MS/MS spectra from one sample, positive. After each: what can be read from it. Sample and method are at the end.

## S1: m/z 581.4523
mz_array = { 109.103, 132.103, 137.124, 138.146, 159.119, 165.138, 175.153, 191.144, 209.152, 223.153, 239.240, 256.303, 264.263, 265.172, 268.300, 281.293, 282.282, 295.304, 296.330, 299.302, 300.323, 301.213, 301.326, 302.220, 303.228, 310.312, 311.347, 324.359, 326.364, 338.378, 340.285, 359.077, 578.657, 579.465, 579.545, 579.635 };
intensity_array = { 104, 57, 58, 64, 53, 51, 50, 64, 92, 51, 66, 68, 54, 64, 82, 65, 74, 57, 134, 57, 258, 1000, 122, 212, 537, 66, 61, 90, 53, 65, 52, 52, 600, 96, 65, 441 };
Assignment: Composition C36H62NaO4+; not identified further. A better scan would help confirm this. Retention time: 571 s.

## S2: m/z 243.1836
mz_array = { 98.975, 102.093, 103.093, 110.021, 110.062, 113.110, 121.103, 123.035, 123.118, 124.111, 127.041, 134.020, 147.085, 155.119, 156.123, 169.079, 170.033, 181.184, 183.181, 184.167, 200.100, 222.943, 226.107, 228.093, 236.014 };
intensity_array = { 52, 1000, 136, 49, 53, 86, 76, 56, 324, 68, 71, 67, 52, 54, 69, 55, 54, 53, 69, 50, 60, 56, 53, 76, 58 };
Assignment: By mass alone: 155.119 C8H15N2O+, 123.118 C9H15+. Retention time: 144 s.

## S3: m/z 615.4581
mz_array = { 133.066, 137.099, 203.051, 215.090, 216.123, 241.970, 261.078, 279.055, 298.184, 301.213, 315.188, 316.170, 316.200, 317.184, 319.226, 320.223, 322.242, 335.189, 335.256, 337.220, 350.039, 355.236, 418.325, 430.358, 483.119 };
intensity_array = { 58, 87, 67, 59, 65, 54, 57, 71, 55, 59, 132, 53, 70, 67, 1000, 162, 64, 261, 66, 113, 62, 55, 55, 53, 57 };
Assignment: Composition C36H64NaO6+; not identified further. A better scan would help confirm this. Retention time: 358 s.
Assigned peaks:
  133.066 C9H9O+
  215.090 C8H16NaO5+
  301.213 C18H30NaO2+
  335.256 C19H36NaO3+
  337.220 C23H29O2+

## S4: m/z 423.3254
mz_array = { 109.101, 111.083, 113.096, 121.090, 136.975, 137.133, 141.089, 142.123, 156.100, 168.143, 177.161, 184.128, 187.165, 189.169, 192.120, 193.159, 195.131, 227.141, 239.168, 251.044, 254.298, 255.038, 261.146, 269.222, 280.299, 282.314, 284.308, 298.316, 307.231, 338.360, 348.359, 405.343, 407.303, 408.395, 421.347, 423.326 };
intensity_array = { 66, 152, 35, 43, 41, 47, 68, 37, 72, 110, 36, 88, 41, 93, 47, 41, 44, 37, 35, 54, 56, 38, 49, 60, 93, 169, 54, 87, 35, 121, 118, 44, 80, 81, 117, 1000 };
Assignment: By mass alone: 137.133 C10H17+, 109.101 C8H13+. Retention time: 526 s.

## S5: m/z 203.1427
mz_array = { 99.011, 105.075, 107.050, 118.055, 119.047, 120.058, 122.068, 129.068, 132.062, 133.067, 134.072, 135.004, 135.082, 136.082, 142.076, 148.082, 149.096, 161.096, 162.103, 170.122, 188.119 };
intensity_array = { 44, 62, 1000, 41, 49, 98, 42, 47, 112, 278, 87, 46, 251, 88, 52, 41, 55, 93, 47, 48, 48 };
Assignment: Ion C14H19O+, likely [M+H]+ of C14H18O; structure open. Retention time: 411 s.
Assigned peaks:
  107.050 C7H7O+ loss of C7H12
  149.096 C10H13O+ loss of C4H6
  161.096 C11H13O+ loss of C3H6

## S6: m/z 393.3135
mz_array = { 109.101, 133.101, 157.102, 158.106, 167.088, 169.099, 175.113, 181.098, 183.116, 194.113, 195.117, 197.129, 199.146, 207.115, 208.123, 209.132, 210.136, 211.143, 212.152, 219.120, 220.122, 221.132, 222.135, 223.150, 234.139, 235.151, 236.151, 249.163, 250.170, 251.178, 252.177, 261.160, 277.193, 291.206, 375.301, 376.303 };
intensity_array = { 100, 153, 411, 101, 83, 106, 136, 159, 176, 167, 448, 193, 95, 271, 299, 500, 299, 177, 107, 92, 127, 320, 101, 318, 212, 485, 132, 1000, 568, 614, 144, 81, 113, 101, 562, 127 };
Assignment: Composition C28H41O+; not identified further. A better scan would help confirm this. Retention time: 394 s.

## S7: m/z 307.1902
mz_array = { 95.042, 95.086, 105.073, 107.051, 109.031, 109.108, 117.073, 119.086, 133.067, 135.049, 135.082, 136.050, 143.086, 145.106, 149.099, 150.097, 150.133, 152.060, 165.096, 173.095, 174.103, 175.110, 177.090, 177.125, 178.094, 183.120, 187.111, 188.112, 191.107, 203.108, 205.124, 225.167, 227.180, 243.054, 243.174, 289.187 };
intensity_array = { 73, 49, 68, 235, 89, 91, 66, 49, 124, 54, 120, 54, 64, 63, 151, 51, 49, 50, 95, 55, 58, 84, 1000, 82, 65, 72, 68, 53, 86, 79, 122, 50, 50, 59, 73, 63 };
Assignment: Composition C18H27O4+; not identified further. A better scan would help confirm this. Retention time: 311 s.

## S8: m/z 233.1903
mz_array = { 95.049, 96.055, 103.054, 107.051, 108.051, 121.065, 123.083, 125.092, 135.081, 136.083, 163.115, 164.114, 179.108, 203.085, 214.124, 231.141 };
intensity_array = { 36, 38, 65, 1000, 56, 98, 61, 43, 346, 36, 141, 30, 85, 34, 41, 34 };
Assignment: Tentative composition C16H25O+. The call may need more than this one scan. Some main peaks are unassigned, so the spectrum may be mixed. Retention time: 450 s.

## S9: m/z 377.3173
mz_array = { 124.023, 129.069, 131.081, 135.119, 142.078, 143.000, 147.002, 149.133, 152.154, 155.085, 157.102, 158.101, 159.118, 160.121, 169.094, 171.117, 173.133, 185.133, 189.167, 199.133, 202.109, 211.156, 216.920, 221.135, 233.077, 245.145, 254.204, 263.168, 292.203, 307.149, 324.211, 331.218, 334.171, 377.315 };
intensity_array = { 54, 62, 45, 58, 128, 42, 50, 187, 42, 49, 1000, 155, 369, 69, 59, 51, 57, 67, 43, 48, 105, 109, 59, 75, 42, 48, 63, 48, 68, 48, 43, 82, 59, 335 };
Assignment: Tentative composition C28H41+. A better scan would help confirm this. Retention time: 355 s.
Assigned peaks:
  142.078 C11H10+•
  149.133 C11H17+
  155.085 C12H11+
  157.102 C12H13+
  159.118 C12H15+
  171.117 C13H15+
  173.133 C13H17+
  185.133 C14H17+
  221.135 C17H17+

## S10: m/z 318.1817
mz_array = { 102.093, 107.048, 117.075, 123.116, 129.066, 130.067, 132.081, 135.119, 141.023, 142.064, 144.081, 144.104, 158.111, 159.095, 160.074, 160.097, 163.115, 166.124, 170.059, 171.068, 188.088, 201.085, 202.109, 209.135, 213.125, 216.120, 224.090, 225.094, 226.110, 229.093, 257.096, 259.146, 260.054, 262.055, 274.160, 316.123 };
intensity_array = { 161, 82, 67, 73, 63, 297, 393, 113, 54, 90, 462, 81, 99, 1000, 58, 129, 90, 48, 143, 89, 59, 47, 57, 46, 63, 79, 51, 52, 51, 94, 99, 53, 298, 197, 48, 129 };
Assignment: Ion C17H24N3O3+, likely [M+H]+ of C17H23N3O3; structure open. Some main peaks are unassigned, so the spectrum may be mixed. Retention time: 189 s.

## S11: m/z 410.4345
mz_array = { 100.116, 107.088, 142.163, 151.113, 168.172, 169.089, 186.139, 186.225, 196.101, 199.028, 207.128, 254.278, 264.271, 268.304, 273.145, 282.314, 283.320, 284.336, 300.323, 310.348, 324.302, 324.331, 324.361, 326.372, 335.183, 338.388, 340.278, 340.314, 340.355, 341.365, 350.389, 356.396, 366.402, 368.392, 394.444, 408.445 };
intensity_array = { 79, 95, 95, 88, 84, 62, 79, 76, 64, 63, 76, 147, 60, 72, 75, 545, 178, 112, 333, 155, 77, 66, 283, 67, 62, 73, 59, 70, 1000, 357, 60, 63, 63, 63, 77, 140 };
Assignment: Tentative composition C27H56NO+. A better scan would help confirm this. Retention time: 597 s.

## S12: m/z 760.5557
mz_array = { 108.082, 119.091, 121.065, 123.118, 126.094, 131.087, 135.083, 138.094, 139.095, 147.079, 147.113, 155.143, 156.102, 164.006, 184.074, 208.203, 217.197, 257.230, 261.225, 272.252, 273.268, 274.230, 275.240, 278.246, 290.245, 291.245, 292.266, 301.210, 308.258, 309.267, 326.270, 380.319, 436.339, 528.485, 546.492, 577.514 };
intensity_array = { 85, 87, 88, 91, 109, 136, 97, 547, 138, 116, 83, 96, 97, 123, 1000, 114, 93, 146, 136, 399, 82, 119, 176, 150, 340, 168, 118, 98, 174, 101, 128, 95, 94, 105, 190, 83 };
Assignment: By mass alone: 147.113 C6H15N2O2+, 131.087 C10H11+, 123.118 C9H15+. Retention time: 474 s.

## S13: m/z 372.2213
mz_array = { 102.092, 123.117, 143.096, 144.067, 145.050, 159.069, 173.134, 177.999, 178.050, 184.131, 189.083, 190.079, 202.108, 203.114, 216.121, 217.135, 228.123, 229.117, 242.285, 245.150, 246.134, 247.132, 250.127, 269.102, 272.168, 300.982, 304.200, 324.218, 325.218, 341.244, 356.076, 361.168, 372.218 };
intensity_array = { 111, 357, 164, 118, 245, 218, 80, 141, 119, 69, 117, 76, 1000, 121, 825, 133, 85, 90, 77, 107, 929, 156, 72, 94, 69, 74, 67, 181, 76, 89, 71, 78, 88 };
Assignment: Losses from the precursor: CH4S to 324.218. By mass alone: 144.067 C6H10NO3+, 123.117 C9H15+. Retention time: 187 s.

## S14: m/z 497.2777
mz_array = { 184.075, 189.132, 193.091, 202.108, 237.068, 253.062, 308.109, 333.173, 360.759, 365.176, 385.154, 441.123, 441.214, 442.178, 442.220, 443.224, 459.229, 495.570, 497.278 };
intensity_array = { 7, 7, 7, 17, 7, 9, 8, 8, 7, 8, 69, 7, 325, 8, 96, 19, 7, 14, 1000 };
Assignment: Tentative composition C24H41N4O5S+. A better scan would help confirm this. Retention time: 420 s.

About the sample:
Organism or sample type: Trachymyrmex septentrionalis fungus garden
Mass spectrometer: maXis
Method: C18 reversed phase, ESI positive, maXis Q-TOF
Material: fungus garden
Extract: dichloromethane:methanol 2:1
Title: 3D Trachymyrmex septentrionalis fungus garden deconstruction
